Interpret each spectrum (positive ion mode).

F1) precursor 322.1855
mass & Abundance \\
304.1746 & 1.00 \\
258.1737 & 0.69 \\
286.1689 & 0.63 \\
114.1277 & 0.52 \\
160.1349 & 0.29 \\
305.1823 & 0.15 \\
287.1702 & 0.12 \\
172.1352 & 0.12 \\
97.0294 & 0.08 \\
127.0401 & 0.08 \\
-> C14H28NO7+; most likely C14H27NO7 as [M+H]+. No structure assigned. Retention time: 92 s.

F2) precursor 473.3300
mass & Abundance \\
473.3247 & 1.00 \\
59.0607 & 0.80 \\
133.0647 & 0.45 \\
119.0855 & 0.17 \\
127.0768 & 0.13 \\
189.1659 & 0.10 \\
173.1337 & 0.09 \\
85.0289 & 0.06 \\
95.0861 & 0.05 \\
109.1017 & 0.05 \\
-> Fragments with one fitting formula: 119.0855 C9H11+, 109.1017 C8H13+, 95.0861 C7H11+, 85.0289 C4H5O2+, 59.0607 C2H7N2+. No formula scored well. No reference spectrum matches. Retention time: 285 s.

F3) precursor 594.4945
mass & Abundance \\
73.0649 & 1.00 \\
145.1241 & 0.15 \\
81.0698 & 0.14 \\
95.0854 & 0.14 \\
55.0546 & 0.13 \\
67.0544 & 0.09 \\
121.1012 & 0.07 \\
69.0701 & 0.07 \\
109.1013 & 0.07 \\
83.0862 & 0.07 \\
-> Formula candidates: C32H68NO8+ (73% of fragment height). If right, neutral C32H64O8, [M+NH4]+. If C32H68NO8+: fragment formulas: 121.1012 C9H13+, 109.1013 C8H13+, 95.0854 C7H11+, 83.0862 C6H11+, 81.0698 C6H9+, 73.0649 C4H9O+, 69.0701 C5H9+, 67.0544 C5H7+, 55.0546 C4H7+. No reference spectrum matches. Retention time: 344 s.

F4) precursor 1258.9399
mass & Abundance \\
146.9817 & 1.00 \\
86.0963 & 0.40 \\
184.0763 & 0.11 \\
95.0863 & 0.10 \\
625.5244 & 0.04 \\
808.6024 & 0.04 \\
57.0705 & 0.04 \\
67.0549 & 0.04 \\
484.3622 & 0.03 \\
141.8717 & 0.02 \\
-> Fragments with one fitting formula: 95.0863 C7H11+, 86.0963 C5H12N+. No formula scored well. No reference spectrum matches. Retention time: 347 s.

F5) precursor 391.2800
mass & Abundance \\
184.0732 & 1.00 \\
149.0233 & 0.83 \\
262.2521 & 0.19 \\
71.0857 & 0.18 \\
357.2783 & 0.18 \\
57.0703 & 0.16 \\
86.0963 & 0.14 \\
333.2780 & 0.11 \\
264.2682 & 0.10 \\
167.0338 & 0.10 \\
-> Fragments with one fitting formula: 86.0963 C5H12N+, 71.0857 C5H11+, 57.0703 C4H9+. No formula scored well. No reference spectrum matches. Retention time: 327 s.

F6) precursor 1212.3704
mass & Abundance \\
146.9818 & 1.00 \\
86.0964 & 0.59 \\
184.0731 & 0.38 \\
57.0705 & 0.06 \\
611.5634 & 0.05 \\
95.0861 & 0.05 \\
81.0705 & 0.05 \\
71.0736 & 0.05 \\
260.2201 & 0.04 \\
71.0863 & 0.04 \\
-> Fragments with one fitting formula: 86.0964 C5H12N+, 57.0705 C4H9+. No formula scored well. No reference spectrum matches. Retention time: 452 s.

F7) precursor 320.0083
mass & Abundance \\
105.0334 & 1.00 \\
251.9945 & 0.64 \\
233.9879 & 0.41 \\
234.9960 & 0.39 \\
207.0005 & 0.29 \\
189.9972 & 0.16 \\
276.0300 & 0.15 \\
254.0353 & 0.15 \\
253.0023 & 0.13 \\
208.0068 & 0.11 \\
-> Formula candidates: C10H12NO7P2+ (88% of fragment height). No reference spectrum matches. Retention time: 88 s.

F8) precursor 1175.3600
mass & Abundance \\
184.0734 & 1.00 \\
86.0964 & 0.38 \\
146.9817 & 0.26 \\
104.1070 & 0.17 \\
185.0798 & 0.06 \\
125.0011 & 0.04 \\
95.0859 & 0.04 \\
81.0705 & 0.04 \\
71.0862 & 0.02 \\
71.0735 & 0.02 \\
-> Fragments with one fitting formula: 104.1070 C5H14NO+, 86.0964 C5H12N+. Often a marker: 104.1070 (choline); isomers are possible. No formula scored well. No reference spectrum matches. Retention time: 463 s.

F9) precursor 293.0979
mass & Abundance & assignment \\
160.0629 & 1.00 & C9H8N2O+• \\
132.0677 & 0.52 & C8H8N2+• \\
115.9651 & 0.08 &  \\
81.0707 & 0.07 & C6H9+ \\
86.0608 & 0.06 & C4H8NO+ \\
136.0098 & 0.06 &  \\
229.9979 & 0.05 &  \\
95.0866 & 0.05 &  \\
107.0866 & 0.04 &  \\
127.1337 & 0.04 &  \\
-> [M+H]+ of C10H16N2O8, probably EDTA, O=C(O)CN(CCN(CC(=O)O)CC(=O)O)CC(=O)O. Class: Carboxylic acids and derivatives. A better scan would help confirm this. Retention time: 275 s.
Ranked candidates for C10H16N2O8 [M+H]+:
0.87 EDTA, O=C(O)CN(CCN(CC(=O)O)CC(=O)O)CC(=O)O
0.13 not listed

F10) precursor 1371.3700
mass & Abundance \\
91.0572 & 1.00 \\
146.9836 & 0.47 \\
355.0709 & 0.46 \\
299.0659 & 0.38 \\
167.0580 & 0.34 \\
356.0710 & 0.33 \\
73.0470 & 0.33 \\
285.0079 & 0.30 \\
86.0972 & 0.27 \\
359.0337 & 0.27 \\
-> Reads as siloxane background ion. A better scan would help confirm this. Retention time: 424 s.

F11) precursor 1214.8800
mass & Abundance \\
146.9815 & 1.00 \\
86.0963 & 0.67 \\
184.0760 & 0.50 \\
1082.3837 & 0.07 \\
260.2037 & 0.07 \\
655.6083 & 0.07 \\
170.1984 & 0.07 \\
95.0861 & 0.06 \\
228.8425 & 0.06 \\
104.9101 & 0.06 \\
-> Fragments with one fitting formula: 95.0861 C7H11+, 86.0963 C5H12N+. No formula scored well. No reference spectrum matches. Retention time: 392 s.

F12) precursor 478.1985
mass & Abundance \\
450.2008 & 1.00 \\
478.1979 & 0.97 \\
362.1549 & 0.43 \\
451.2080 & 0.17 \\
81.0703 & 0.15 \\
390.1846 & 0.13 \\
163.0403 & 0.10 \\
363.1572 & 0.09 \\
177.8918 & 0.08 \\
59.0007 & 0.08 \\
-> Ion formula probably C24H30NO9+. The selected precursor is its M+2 isotope peak. Retention time: 222 s.

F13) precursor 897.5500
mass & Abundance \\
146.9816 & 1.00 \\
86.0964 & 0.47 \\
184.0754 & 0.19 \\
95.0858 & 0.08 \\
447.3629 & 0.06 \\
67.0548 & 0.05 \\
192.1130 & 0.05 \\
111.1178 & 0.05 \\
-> Fragments with one fitting formula: 95.0858 C7H11+, 86.0964 C5H12N+, 67.0548 C5H7+. No formula scored well. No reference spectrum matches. Retention time: 428 s.

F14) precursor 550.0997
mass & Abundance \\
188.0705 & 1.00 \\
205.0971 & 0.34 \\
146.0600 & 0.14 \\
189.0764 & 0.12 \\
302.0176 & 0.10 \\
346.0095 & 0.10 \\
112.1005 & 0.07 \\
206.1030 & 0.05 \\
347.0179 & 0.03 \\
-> Formula candidates: C16H28N3O14S2+ (86% of fragment height). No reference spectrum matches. Retention time: 44 s.

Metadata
Source: Homo sapiens
Acquired on: Q Exactive
Preparation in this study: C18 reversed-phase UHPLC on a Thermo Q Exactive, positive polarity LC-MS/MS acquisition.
Material: blood plasma
Method: C18 RP-UHPLC, positive mode, Q Exactive
Dataset: ONR HumanStudy
